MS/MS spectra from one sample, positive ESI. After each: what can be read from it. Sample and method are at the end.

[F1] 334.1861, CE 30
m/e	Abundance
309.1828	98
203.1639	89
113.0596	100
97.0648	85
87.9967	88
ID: C15H28NO7+; most likely C15H24O7 as [M+NH4]+. No structure assigned. This scan alone may not settle the call. Eluted at 1056 s.
Fragment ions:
  97.0648 = C6H9O+
  113.0596 = C6H9O2+
  203.1639 = C11H23O3+

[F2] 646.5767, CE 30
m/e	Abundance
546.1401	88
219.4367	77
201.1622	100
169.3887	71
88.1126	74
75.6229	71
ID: Ion formula probably C41H76NO4+. This scan alone may not settle the call. Some main peaks are unassigned, so the spectrum may be mixed. Eluted at 1056 s.

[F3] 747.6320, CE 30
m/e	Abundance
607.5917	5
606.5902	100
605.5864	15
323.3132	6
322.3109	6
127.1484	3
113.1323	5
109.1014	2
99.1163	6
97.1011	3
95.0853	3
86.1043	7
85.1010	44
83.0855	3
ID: Fragments with one fitting formula: 99.1163 C7H15+, 85.1010 C6H13+. No confident formula. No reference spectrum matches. The spectrum may be mixed. Eluted at 1056 s.

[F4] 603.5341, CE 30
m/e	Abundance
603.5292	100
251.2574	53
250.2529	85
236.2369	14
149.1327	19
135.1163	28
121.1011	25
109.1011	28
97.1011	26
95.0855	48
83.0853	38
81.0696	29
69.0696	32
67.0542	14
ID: Fragments with one fitting formula: 135.1163 C10H15+, 121.1011 C9H13+, 109.1011 C8H13+, 97.1011 C7H13+, 95.0855 C7H11+, 83.0853 C6H11+, 81.0696 C6H9+, 69.0696 C5H9+, 67.0542 C5H7+. No confident formula. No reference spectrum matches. Eluted at 1056 s.

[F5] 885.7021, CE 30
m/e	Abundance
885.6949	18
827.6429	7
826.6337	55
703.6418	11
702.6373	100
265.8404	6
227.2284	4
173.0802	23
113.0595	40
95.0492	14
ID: C48H99N2NaO8P+; most likely C48H99N2O8P as [M+Na]+. No structure assigned. Likely class: Sphingolipids. Eluted at 1056 s.
Fragment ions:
  95.0492 = C6H7O+
  113.0595 = C6H9O2+
  885.6949 = C48H99N2NaO8P+ precursor

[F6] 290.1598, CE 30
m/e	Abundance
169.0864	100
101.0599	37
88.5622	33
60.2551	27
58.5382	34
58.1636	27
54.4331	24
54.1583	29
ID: The ion is C13H24NO6+. This scan alone may not settle the call. The spectrum may be mixed. Eluted at 1056 s.

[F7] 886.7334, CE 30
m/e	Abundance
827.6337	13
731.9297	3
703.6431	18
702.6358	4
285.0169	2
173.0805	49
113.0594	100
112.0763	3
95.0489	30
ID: Fragments with one fitting formula: 173.0805 C8H13O4+, 113.0594 C6H9O2+, 95.0489 C6H7O+. No confident formula. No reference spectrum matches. Eluted at 1057 s.

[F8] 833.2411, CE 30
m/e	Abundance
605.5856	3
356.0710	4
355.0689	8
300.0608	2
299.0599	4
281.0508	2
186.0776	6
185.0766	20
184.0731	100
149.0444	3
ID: Likely siloxane background ion. This scan alone may not settle the call. The spectrum may be mixed. Eluted at 1057 s.

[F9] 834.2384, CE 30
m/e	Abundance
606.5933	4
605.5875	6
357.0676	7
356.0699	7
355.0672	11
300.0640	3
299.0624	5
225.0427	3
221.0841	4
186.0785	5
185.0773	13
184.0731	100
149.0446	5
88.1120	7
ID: Likely siloxane background ion. This scan alone may not settle the call. The spectrum may be mixed. Eluted at 1057 s.

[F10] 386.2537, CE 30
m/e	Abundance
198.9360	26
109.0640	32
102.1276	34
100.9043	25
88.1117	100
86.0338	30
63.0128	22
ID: Fragments with one fitting formula: 102.1276 C6H16N+, 88.1117 C5H14N+. No confident formula. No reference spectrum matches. The spectrum may be mixed. Eluted at 1058 s.

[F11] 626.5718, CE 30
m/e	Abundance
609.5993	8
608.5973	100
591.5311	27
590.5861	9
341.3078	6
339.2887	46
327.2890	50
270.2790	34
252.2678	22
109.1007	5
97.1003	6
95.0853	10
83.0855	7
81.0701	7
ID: The ion is C38H76NO5+. Eluted at 1058 s.
Fragment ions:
  81.0701 = C6H9+
  83.0855 = C6H11+
  95.0853 = C7H11+
  97.1003 = C7H13+
  109.1007 = C8H13+
  252.2678 = C17H34N+
  270.2790 = C17H36NO+
  327.2890 = C20H39O3+
  339.2887 = C21H39O3+

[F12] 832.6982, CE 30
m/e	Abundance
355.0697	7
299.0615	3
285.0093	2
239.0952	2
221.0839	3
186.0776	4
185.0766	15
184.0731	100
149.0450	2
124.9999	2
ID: Likely siloxane background ion. This scan alone may not settle the call. The spectrum may be mixed. Eluted at 1058 s.

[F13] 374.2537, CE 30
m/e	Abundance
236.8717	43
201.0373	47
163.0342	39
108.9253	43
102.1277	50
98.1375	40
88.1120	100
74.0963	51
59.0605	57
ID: Ion formula probably C19H36NO6+. This scan alone may not settle the call. Some main peaks are unassigned, so the spectrum may be mixed. The spectrum may be mixed. Eluted at 1059 s.

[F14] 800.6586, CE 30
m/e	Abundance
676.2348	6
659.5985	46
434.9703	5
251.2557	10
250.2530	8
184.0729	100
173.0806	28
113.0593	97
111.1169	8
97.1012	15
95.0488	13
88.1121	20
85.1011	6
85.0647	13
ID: Fragments with one fitting formula: 173.0806 C8H13O4+, 113.0593 C6H9O2+, 111.1169 C8H15+, 97.1012 C7H13+, 95.0488 C6H7O+, 88.1121 C5H14N+, 85.1011 C6H13+, 85.0647 C5H9O+. No confident formula. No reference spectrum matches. Eluted at 1059 s.

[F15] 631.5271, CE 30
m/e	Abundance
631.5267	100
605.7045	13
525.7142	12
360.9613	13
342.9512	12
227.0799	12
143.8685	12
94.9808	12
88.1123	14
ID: The ion is C38H72NaO5+. This ion alone may not settle the call. Some main peaks are unassigned, so the spectrum may be mixed. Eluted at 1059 s.

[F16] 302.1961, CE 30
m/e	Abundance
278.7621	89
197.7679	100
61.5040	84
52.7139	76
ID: Ion formula probably C15H28NO5+. This scan alone may not settle the call. Some main peaks are unassigned, so the spectrum may be mixed. Eluted at 1059 s.

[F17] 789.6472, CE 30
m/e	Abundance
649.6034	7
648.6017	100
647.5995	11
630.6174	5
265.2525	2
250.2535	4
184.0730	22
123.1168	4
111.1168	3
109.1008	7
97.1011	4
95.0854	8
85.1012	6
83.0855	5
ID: Tentatively the lipid PE-Cer 42:1;O3 (C44H89N2O7P, [M+H]+). The spectrum may be mixed. Eluted at 1059 s.
Fragment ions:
  83.0855 = C6H11+
  85.1012 = C6H13+
  95.0854 = C7H11+
  97.1011 = C7H13+
  109.1008 = C8H13+
  123.1168 = C9H15+
  184.0730 = C5H15NO4P+
  630.6174 = C42H80NO2+

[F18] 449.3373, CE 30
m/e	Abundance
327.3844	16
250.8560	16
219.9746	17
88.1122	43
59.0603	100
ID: Tentative formulas, best first: C26H45N2O4+ (score 0.73, explains 58%). If C26H45N2O4+: assigned ions: 88.1122 C5H14N+, 59.0603 C2H7N2+. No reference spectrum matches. The spectrum may be mixed. Eluted at 1059 s.

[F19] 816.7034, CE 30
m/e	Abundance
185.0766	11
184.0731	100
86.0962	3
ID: Likely the lipid SM 42:1;O2 (C47H95N2O6P, [M+H]+). The selected precursor is its M+1 isotope peak. Eluted at 1060 s.

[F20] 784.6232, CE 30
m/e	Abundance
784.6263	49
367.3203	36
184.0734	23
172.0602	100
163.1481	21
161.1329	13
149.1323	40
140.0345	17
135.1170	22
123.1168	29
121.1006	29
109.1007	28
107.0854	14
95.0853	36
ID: Fragments with one fitting formula: 172.0602 C7H10NO4+, 163.1481 C12H19+, 149.1323 C11H17+, 135.1170 C10H15+, 123.1168 C9H15+, 121.1006 C9H13+, 109.1007 C8H13+, 107.0854 C8H11+, 95.0853 C7H11+. No confident formula. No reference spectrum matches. Eluted at 1060 s.

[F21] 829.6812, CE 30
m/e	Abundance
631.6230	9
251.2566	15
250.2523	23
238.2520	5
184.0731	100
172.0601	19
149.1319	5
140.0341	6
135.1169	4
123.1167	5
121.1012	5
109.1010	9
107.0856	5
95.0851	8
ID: Fragments with one fitting formula: 172.0601 C7H10NO4+, 149.1319 C11H17+, 140.0341 C6H6NO3+, 123.1167 C9H15+, 121.1012 C9H13+, 109.1010 C8H13+, 95.0851 C7H11+. No confident formula. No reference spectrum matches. Eluted at 1060 s.

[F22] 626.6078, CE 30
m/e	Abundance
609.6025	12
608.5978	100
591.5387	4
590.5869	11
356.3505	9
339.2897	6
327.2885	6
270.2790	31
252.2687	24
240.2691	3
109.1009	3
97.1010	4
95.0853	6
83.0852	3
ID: Tentatively the lipid Cer 39:0;O3 (C39H79NO4, [M+H]+). Eluted at 1060 s.
Fragment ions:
  95.0853 = C7H11+
  97.1010 = C7H13+
  252.2687 = C17H34N+
  270.2790 = C17H36NO+
  327.2885 = C20H39O3+
  356.3505 = C22H46NO2+
  590.5869 = C39H76NO2+
  608.5978 = C39H78NO3+

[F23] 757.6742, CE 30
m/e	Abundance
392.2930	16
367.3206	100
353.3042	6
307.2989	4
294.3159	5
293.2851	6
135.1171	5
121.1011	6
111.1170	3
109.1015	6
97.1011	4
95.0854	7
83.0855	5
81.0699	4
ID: Ion formula probably C45H90NO7+. The selected precursor is its M+1 isotope peak. Eluted at 1061 s.

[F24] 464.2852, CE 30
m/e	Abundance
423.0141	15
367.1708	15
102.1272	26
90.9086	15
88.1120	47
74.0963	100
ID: Ion formula probably C22H42NO9+. This ion alone may not settle the call. The spectrum may be mixed. Eluted at 1061 s.
Fragment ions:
  74.0963 = C4H12N+
  88.1120 = C5H14N+
  102.1272 = C6H16N+

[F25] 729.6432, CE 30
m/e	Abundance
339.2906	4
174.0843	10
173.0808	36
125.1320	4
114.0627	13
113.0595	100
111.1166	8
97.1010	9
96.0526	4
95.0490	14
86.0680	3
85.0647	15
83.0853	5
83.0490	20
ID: Ion formula probably C43H86NO7+. The selected precursor is its M+1 isotope peak. Eluted at 1061 s.

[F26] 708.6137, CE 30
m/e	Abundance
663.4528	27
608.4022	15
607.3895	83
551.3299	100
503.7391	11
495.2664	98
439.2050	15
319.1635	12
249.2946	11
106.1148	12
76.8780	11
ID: Ion formula probably C43H82NO6+. This spectrum alone may not be enough to confirm it. Some main peaks are unassigned, so the spectrum may be mixed. Eluted at 1061 s.

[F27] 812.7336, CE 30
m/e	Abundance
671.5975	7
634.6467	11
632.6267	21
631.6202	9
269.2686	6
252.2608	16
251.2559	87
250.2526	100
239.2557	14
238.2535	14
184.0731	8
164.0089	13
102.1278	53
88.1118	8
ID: Fragments with one fitting formula: 102.1278 C6H16N+, 88.1118 C5H14N+. No confident formula. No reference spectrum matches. Eluted at 1062 s.

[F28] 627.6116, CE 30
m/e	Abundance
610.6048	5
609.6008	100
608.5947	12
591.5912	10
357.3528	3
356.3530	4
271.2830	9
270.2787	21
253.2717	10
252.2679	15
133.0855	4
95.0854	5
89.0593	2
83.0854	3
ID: The ion is C39H80NO4+. The selected precursor is its M+1 isotope peak. Eluted at 1062 s.

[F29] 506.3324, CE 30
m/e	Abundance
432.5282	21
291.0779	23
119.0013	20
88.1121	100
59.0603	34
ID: Fragments with one fitting formula: 88.1121 C5H14N+, 59.0603 C2H7N2+. No confident formula. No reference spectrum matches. Eluted at 1062 s.

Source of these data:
Organism or sample type: Caenorhabditis elegans
Acquired on: Thermo Orbitrap ID-X Tribrid
Run details: genotype: wild type; material: whole worms (day 1 adults); method: positive mode lipidomics, C18; time: day 1 adult; medium: NGM plates with OP50, 51 mM NaCl; chromatography: Reversed phase; Thermo Accucore Vanquish C18+ UHPLC (100 x 2.1mm, 1.5um)
Project: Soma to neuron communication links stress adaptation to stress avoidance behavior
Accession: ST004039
